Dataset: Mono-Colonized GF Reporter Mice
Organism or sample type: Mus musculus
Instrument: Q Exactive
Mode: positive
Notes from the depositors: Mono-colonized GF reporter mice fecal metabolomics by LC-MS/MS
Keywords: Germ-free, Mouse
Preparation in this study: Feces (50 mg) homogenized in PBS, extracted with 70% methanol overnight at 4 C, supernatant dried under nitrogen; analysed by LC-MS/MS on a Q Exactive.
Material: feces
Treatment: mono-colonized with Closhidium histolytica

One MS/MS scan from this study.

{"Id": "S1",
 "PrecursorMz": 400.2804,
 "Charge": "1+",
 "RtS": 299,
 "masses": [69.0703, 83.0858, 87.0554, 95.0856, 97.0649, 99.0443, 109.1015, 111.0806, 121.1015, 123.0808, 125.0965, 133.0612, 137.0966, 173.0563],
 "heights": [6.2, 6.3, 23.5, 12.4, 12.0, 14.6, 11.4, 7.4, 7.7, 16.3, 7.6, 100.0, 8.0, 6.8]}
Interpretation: [M+H]+ of C20H37N3O5; a weak lead is CCCCCCCCCCCCCC(=O)NCC(=O)NC(CC(N)=O)C(=O)O or something close to it. A better scan would help confirm this.
Chance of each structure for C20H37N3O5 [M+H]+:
- CCCCCCCCCCCCCC(=O)NCC(=O)NC(CC(N)=O)C(=O)O: 39%
- CCCCCCCCCCCCCC(=O)NC(CC(N)=O)C(=O)NCC(=O)O (in silico): 6%
- other: 55%
